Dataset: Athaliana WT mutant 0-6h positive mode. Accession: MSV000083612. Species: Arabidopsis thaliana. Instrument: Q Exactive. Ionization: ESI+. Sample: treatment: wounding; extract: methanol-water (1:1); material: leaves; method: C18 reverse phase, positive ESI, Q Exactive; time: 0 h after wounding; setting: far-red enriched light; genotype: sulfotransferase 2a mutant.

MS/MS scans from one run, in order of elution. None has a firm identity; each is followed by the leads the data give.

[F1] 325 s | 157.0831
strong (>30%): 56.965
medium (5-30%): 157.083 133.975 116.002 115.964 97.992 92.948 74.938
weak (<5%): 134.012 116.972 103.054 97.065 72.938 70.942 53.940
Composition C6H14NaO3+; not identified further. Another ion of the same compound would help confirm this. Some main peaks are unassigned, so the spectrum may be mixed.

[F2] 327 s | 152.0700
strong (>30%): 152.071 [C8H10NO2+ (precursor)] 110.060 [C6H8NO+ (loss of C2H2O)]
medium (5-30%): 129.020 119.036 115.964 111.044 [C6H7O2+ (loss of C2H3N)] 106.004 101.025 93.034 [C6H5O+ (loss of C2H5NO)] 92.050 [C6H6N+ (loss of C2H4O2)] 88.024 88.005 87.994 79.018 [C5H3O+ (loss of C3H7NO)] 69.983 65.039 [C5H5+ (loss of C3H5NO2)] 60.045 [C2H6NO+ (loss of C6H4O)] 56.965
weak (<5%): 147.030 134.060 128.019 124.087 124.076 124.015 111.055 109.041 105.004 100.025 86.993 83.061 83.015 82.066 [C5H8N+ (loss of C3H2O2)] 68.983
Likely formula C8H9NO2 ([M+H]+, ion C8H10NO2+).
Ranked candidates for C8H9NO2 [M+H]+: Acetaminophen, CC(=O)Nc1ccc(O)cc1, p=24% | not listed, p=76%

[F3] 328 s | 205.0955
strong (>30%): 188.070 [C11H10NO2+ (loss of NH3)] 146.060 [C9H8NO+ (loss of C2H5NO)] 118.065 [C8H8N+ (loss of C3H5NO2)]
medium (5-30%): 170.060 [C11H8NO+ (loss of H2O + NH3)] 159.092 [C10H11N2+ tryptophan immonium] 144.081 [C10H10N+ (loss of CH3NO2)] 143.073 [C10H9N+•] 142.065 [C10H8N+ (loss of CH5NO2)] 132.081 [C9H10N+ (loss of C2H3NO2)] 130.065 [C9H8N+ indolylmethyl (quinolinium)] 117.070 [C9H9+ (loss of C2H4N2O2)] 117.057 115.054 [C9H7+ (loss of C2H6N2O2)] 91.055 [C7H7+]
weak (<5%): 160.075 74.024
Likely Tryptophan, NC(Cc1c[nH]c2ccccc12)C(=O)O (C11H12N2O2, [M+H]+). Class: Indoles and derivatives.
Ranked candidates for C11H12N2O2 [M+H]+: Tryptophan, NC(Cc1c[nH]c2ccccc12)C(=O)O, p=85% | not listed, p=15%

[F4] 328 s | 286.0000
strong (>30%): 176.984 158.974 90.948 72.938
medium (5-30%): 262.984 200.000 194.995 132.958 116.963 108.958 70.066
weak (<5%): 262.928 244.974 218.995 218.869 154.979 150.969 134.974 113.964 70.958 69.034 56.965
Likely inorganic or metal-containing ion.

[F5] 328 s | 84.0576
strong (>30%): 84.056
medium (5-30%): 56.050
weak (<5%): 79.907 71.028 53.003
Tentative composition C3H6N3+.

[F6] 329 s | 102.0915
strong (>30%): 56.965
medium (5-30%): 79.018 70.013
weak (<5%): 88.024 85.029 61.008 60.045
Tentative composition C5H12NO+. Another ion of the same compound would help confirm this. Some main peaks are unassigned, so the spectrum may be mixed.

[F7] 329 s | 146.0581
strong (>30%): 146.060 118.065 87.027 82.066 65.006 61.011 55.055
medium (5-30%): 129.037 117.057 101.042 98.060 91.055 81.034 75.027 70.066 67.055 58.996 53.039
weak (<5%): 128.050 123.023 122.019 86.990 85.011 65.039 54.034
By mass alone: 98.060 C5H8NO+, 91.055 C7H7+, 82.066 C5H8N+, 81.034 C5H5O+, 70.066 C4H8N+, 67.055 C5H7+, 55.055 C4H7+, 53.039 C4H5+. Often a marker: 91.055 (benzyl or tropylium); isomers are possible. No formula scored well. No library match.

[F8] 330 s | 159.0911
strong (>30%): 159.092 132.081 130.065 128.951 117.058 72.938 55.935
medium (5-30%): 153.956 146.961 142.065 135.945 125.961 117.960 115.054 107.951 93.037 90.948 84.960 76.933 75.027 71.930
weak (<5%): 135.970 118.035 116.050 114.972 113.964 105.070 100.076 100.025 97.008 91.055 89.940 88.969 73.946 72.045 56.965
Tentative composition C10H11N2+.

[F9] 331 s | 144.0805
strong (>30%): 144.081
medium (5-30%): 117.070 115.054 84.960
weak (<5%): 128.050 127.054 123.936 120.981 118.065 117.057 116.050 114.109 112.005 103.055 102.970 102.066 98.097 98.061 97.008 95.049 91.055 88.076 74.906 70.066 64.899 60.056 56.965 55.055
Composition C10H10N+; not identified further. Possibly formed in the source.

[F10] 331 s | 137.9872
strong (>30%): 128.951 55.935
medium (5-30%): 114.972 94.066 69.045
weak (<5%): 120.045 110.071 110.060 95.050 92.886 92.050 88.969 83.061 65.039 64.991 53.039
Likely inorganic or metal-containing ion.

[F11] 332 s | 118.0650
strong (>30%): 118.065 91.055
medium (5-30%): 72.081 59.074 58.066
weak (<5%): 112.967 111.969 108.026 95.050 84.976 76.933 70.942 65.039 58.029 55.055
Composition C8H8N+; not identified further. A better scan would help confirm this.

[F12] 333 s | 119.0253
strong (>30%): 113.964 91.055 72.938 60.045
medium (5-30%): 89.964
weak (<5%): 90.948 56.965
No formula scored well. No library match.

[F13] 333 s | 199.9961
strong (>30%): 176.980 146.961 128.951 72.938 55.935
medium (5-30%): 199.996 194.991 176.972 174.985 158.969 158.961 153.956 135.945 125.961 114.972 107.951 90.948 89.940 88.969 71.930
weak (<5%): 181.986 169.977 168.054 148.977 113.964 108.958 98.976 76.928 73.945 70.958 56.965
Likely inorganic or metal-containing ion.

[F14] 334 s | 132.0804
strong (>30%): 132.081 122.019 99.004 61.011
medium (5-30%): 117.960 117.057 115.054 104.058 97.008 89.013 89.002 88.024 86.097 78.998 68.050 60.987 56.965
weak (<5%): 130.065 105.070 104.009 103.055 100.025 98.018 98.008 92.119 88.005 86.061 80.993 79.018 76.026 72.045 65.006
Composition C9H10N+; not identified further. Some main peaks are unassigned, so the spectrum may be mixed.

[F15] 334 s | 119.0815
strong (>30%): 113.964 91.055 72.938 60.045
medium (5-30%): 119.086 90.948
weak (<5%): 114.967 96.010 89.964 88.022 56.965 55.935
Tentative composition C4H11N2O2+. Some main peaks are unassigned, so the spectrum may be mixed.
